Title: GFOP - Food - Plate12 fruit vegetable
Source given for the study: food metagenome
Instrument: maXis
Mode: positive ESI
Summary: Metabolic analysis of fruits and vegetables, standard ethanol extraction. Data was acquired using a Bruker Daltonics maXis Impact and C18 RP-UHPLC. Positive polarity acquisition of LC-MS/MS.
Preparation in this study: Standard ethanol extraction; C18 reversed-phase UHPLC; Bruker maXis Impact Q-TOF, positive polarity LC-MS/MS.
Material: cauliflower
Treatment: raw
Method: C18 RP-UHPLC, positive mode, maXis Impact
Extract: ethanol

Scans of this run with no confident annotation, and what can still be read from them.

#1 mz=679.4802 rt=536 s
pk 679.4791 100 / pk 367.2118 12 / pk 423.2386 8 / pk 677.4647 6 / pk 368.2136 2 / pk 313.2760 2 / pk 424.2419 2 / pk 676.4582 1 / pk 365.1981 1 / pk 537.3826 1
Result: Tentative composition C37H68NaO9+. A better scan would help confirm this. Confidence 0.63.
Peak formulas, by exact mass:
679.4791: C37H68NaO9+ precursor
537.3826: C31H53O7+ loss of C6H15NaO2
423.2386: C21H36NaO7+
365.1981: C20H29O6+
313.2760: C19H37O3+

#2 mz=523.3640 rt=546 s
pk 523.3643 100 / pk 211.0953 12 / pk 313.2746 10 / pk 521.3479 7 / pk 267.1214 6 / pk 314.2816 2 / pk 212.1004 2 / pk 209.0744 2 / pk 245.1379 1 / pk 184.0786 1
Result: Tentative composition C28H52NaO7+. Confidence 0.52.
Peak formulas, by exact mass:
523.3643: C28H52NaO7+ precursor
313.2746: C19H37O3+

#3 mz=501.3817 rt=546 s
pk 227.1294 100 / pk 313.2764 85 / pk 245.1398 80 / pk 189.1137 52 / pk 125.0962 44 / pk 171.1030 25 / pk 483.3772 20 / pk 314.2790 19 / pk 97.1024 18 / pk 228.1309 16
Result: Tentative composition C28H53O7+.
Peak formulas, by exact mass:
313.2764: C19H37O3+ loss of C9H16O4
245.1398: C12H21O5+
227.1294: C12H19O4+
189.1137: C9H17O4+
171.1030: C9H15O3+
125.0962: C8H13O+
97.1024: C7H13+

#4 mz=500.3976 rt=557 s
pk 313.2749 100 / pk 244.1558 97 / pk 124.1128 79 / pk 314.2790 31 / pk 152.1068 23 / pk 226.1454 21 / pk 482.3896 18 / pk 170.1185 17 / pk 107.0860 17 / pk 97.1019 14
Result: Precursor loses H2O to 482.3896. Low-mass fragments fit 124.1128 C8H14N+, 107.0860 C8H11+, 97.1019 C7H13+. No confident formula. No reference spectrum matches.

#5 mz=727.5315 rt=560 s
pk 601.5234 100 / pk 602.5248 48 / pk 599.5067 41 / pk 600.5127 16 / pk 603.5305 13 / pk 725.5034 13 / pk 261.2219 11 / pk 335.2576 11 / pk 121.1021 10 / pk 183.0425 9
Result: Tentatively CCC=CCC=CCC=CCCCCCCCC(=O)OC(COC(=O)CCCCCCCCCCCCCCCCC)COP(=O)(O)OCC or a related isomer (C41H75O8P, [M+H]+). Class: Glycerophospholipids. Confidence 0.51.
Chance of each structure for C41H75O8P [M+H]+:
CCC=CCC=CCC=CCCCCCCCC(=O)OC(COC(=O)CCCCCCCCCCCCCCCCC)COP(=O)(O)OCC: 51%
CCCCCC=CCC=CCCCCCCCCCC(=O)OC(COC(=O)CCCCCCCC=CCCCCCC)COP(=O)(O)OCC: 5%
none of these: 44%
Peak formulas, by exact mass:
601.5234: C39H69O4+ loss of C2H7O4P
599.5067: C39H67O4+ loss of C2H9O4P
335.2576: C21H35O3+
261.2219: C18H29O+
183.0425: C5H12O5P+
121.1021: C9H13+

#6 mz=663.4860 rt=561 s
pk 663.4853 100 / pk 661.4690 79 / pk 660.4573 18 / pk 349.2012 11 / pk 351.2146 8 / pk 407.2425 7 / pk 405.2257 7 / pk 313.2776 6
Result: C37H68NaO8+; most likely C37H68O8 as [M+Na]+. No structure assigned.

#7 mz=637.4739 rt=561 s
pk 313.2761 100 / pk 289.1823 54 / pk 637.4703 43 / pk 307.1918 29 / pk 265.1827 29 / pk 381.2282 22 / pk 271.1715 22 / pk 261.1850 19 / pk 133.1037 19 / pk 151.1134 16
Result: No confident formula. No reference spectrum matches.

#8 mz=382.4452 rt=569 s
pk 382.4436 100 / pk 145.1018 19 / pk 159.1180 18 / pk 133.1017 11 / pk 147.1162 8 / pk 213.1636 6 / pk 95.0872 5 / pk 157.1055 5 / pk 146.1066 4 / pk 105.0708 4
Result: Low-mass fragments fit 159.1180 C12H15+, 145.1018 C11H13+, 133.1017 C10H13+, 105.0708 C8H9+. No confident formula. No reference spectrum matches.

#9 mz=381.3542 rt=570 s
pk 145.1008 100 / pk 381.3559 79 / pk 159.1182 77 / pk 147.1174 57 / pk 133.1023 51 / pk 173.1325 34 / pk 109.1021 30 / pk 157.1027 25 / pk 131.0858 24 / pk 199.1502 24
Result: Low-mass fragments fit 159.1182 C12H15+, 147.1174 C11H15+, 133.1023 C10H13+, 131.0858 C10H11+, 109.1021 C8H13+. Formula candidates: C28H45+ (score 0.23, explains 85%). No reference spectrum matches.

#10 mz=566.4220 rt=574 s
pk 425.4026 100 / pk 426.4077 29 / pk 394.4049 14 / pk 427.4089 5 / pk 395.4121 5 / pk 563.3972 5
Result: Likely the lipid LPE 24:0 (C29H60NO7P, [M+H]+). Confidence 0.80.
Peak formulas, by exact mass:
425.4026: C27H53O3+ loss of C2H8NO4P
394.4049: C26H52NO+ loss of C3H9O6P

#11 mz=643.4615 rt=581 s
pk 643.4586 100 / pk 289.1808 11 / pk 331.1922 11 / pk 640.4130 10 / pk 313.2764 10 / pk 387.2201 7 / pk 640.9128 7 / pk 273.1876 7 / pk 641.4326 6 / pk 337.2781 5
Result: No confident formula. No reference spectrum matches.

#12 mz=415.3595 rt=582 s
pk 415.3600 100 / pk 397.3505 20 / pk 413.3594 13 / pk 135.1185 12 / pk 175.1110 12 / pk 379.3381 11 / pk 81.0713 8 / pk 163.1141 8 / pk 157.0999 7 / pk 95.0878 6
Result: Precursor loses H2O to 397.3505, 2 H2O to 379.3381. Low-mass fragments fit 81.0713 C6H9+. No confident formula. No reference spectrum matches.

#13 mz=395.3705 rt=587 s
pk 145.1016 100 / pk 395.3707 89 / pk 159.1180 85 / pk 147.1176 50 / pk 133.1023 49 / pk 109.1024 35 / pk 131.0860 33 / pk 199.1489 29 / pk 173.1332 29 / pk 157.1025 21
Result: Tentative composition C29H47+. Class: Steroids and steroid derivatives. Confidence 0.88.
Chance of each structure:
Ikshusterol, CCC(CCC(C)C1CCC2C3C(O)C=C4CC(O)CCC4(C)C3CCC12C)C(C)C as [M+H-2H2O]+: 19%
Stigmast-4-ene-3,6-diol, CCC(CCC(C)C1CCC2C3CC(O)C4=CC(O)CCC4(C)C3CCC12C)C(C)C as [M+H-2H2O]+: 4%
CCC(CCC(C)C1CCC2C3C=CC4=CC=CCC4(C)C3CCC12C)C(C)C as [M+H]+: 4%
none of these: 73%
Peak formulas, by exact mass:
395.3707: C29H47+ precursor
199.1489: C15H19+ loss of C14H28
173.1332: C13H17+
159.1180: C12H15+
157.1025: C12H13+
147.1176: C11H15+
145.1016: C11H13+
133.1023: C10H13+
131.0860: C10H11+
109.1024: C8H13+

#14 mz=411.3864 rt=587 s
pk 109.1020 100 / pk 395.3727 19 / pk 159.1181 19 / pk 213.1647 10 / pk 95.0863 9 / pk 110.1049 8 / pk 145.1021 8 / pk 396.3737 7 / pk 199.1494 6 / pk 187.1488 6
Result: Low-mass fragments fit 159.1181 C12H15+, 145.1021 C11H13+, 109.1020 C8H13+, 95.0863 C7H11+. Formula candidates: C26H51O3+ (score 0.43, explains 55%). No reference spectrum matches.

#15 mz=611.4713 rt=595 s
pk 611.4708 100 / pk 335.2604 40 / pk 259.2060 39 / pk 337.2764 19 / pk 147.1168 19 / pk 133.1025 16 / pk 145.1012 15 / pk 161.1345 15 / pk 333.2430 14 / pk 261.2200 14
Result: Tentative composition C39H63O5+.
Peak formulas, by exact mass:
611.4708: C39H63O5+ precursor
337.2764: C21H37O3+
335.2604: C21H35O3+
333.2430: C21H33O3+
261.2200: C18H29O+
259.2060: C18H27O+
147.1168: C11H15+
145.1012: C11H13+
133.1025: C10H13+

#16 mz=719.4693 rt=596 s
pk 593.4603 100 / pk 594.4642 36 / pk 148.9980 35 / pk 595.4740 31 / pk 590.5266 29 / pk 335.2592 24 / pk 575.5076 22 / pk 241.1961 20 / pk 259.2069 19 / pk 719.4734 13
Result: C41H68O8P+; most likely C41H67O8P as [M+H]+. No structure assigned. Class: Glycerophospholipids. Confidence 0.88.
Chance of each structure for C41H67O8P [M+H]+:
CCC=CCC=CCC=CCC=CCCCCC(=O)OC(COC(=O)CCCCCCCC=CCC=CCC=CCC)COP(=O)(O)OCC: 30%
CCC=CCC=CCC=CCC=CCCCCCCC(=O)OC(COC(=O)CCCCCC=CCC=CCC=CCC)COP(=O)(O)OCC: 5%
none of these: 65%
Peak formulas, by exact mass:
719.4734: C41H68O8P+ precursor
595.4740: C39H63O4+ loss of C2H5O4P
593.4603: C39H61O4+ loss of C2H7O4P
335.2592: C21H35O3+
259.2069: C18H27O+
241.1961: C18H25+

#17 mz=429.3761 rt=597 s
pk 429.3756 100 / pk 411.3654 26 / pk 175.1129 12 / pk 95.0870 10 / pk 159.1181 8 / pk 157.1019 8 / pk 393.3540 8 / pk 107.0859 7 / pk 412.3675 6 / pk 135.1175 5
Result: Tentatively CCC(CCC(C)C1CCC2C3C(=O)C=C4CC(O)CCC4(C)C3CCC12C)C(C)C or a related isomer (C29H48O2, [M+H]+). Class: Steroids and steroid derivatives. Confidence 0.51.
Chance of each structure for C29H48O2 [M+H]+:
CCC(CCC(C)C1CCC2C3C(=O)C=C4CC(O)CCC4(C)C3CCC12C)C(C)C: 24%
6alpha-hydroxystigmast-4-en-3-one, CCC(CCC(C)C1CCC2C3CC(O)C4=CC(=O)CCC4(C)C3CCC12C)C(C)C: 10%
CCC(CCC(C)C1CCC2C3C(C=O)=C4CC(O)CCC4(C)C3CCC12C)C(C)C: 5%
none of these: 61%
Peak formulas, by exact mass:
429.3756: C29H49O2+ precursor
411.3654: C29H47O+ loss of H2O
393.3540: C29H45+ loss of 2 H2O
175.1129: C12H15O+
159.1181: C12H15+
157.1019: C12H13+
135.1175: C10H15+
107.0859: C8H11+

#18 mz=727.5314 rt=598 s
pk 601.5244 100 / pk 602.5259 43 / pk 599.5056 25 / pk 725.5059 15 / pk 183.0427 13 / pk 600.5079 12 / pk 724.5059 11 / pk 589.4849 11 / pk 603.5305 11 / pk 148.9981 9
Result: Tentatively CCC=CCC=CCC=CCCCCCCCC(=O)OC(COC(=O)CCCCCCCCCCCCCCCCC)COP(=O)(O)OCC or a related isomer (C41H75O8P, [M+H]+). Class: Glycerophospholipids. Confidence 0.50.
Chance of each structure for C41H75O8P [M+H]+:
CCC=CCC=CCC=CCCCCCCCC(=O)OC(COC(=O)CCCCCCCCCCCCCCCCC)COP(=O)(O)OCC: 50%
CCCCCC=CCC=CCCCCCCCCCC(=O)OC(COC(=O)CCCCCCCC=CCCCCCC)COP(=O)(O)OCC: 5%
none of these: 45%
Peak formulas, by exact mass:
601.5244: C39H69O4+ loss of C2H7O4P
599.5056: C39H67O4+ loss of C2H9O4P
589.4849: C37H65O5+ loss of C4H11O3P
183.0427: C5H12O5P+

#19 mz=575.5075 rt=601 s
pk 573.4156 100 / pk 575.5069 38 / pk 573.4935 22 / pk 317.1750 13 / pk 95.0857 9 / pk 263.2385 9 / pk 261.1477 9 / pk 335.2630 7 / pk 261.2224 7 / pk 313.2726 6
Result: Low-mass fragments fit 95.0857 C7H11+. No confident formula. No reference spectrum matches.

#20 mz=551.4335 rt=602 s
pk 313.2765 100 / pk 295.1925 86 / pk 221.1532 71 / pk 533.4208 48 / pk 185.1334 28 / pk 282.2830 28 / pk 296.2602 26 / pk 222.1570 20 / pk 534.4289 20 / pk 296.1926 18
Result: Tentative composition C33H59O6+.
Peak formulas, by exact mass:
533.4208: C33H57O5+ loss of H2O
313.2765: C19H37O3+
295.1925: C17H27O4+
221.1532: C14H21O2+
185.1334: C14H17+

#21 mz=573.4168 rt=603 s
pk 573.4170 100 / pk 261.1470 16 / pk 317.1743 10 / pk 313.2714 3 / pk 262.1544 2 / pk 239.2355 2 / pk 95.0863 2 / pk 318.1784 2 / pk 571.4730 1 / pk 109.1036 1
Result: Tentative composition C33H58NaO6+.
Peak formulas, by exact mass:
573.4170: C33H58NaO6+ precursor
317.1743: C17H26NaO4+
239.2355: C16H31O+
95.0863: C7H11+

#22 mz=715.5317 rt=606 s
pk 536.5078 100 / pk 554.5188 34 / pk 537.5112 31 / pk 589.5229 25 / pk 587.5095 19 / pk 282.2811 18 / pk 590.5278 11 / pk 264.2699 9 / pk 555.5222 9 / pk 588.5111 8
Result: C40H76O8P+; most likely C40H75O8P as [M+H]+. No structure assigned. Class: Glycerophospholipids. A better scan would help confirm this. Confidence 0.85.
Chance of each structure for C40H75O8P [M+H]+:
CCCCCC=CCC=CCCCCCCCC(=O)OC(COC(=O)CCCCCCCCCCCCCCCC)COP(=O)(O)OCC: 30%
CCCCCCC=CCC=CCCCCCCCC(=O)OC(COC(=O)CCCCCCCCCCCCCCC)COP(=O)(O)OCC: 5%
none of these: 65%
Peak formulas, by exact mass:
589.5229: C38H69O4+ loss of C2H7O4P

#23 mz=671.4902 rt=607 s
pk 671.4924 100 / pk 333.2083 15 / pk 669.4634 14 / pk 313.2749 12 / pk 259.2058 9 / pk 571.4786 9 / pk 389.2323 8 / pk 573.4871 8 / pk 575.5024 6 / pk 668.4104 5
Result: No confident formula. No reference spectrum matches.

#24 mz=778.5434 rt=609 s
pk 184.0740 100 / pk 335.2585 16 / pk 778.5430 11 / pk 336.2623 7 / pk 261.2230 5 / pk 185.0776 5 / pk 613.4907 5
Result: Tentative composition C44H77NO8P+. Class: Glycerophospholipids. Confidence 0.63.
Peak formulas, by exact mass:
778.5430: C44H77NO8P+ precursor
335.2585: C21H35O3+
261.2230: C18H29O+
184.0740: C5H15NO4P+

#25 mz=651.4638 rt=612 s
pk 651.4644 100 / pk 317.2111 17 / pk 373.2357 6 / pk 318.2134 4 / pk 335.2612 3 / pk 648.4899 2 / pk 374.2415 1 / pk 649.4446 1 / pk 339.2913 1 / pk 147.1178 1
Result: C39H64NaO6+; most likely C39H64O6 as [M+Na]+. No structure assigned. Confidence 0.74.
Peak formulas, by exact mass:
651.4644: C39H64NaO6+ precursor
339.2913: C21H39O3+
335.2612: C21H35O3+
147.1178: C11H15+

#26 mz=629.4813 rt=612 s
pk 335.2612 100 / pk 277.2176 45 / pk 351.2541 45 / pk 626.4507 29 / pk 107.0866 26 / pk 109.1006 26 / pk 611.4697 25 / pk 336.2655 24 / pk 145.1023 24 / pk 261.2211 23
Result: C39H65O6+; most likely C39H64O6 as [M+H]+. No structure assigned. Confidence 0.89.
Peak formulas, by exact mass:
611.4697: C39H63O5+ loss of H2O
351.2541: C21H35O4+
335.2612: C21H35O3+
277.2176: C18H29O2+
261.2211: C18H29O+
145.1023: C11H13+
109.1006: C8H13+
107.0866: C8H11+

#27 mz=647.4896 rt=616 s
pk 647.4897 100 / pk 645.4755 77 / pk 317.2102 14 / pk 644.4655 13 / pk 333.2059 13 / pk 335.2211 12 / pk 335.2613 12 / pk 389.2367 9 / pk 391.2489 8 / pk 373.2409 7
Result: Tentative composition C37H68NaO7+. A better scan would help confirm this.

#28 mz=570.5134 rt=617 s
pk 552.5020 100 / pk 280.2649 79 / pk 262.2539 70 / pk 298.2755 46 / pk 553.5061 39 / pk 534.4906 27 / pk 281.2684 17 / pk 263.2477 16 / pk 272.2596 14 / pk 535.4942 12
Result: C34H68NO5+; most likely C34H67NO5 as [M+H]+. No structure assigned. Confidence 0.99.
Peak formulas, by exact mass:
552.5020: C34H66NO4+ loss of H2O
534.4906: C34H64NO3+ loss of 2 H2O
298.2755: C18H36NO2+
280.2649: C18H34NO+
272.2596: C16H34NO2+
262.2539: C18H32N+

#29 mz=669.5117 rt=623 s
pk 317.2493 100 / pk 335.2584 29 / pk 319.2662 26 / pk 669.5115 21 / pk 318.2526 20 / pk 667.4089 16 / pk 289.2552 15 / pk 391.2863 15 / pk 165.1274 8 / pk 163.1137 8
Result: Tentative composition C42H69O6+. Confidence 0.59.
Peak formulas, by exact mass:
669.5115: C42H69O6+ precursor
391.2863: C24H39O4+
335.2584: C21H35O3+
319.2662: C21H35O2+
317.2493: C21H33O2+
289.2552: C20H33O+
165.1274: C11H17O+

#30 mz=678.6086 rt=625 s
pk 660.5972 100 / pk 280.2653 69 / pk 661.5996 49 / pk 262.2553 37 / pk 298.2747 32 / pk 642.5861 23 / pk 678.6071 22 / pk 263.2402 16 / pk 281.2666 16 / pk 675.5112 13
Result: A weak lead: Cer 42:3;O4, C42H79NO5, [M+H]+. Confidence 0.62.
Peak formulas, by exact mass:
678.6071: C42H80NO5+ precursor
660.5972: C42H78NO4+ loss of H2O
642.5861: C42H76NO3+ loss of 2 H2O
298.2747: C18H36NO2+
280.2653: C18H34NO+
262.2553: C18H32N+

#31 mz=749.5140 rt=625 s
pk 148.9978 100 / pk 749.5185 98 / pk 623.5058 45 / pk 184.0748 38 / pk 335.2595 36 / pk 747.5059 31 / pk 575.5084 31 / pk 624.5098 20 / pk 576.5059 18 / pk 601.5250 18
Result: No confident formula. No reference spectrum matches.

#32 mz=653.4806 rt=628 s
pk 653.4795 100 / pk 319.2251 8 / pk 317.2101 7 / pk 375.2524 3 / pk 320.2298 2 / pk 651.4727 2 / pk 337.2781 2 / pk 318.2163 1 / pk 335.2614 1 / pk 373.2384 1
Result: Tentative composition C39H66NaO6+.

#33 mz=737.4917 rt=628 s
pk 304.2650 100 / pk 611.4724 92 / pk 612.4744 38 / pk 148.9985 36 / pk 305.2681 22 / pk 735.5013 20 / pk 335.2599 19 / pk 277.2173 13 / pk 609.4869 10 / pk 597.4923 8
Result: No confident formula. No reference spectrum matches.

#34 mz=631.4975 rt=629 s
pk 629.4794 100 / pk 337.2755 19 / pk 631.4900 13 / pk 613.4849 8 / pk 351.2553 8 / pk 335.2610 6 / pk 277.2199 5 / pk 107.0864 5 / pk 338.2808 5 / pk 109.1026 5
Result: Tentative composition C39H67O6+. Another ion of the same compound would help confirm this.
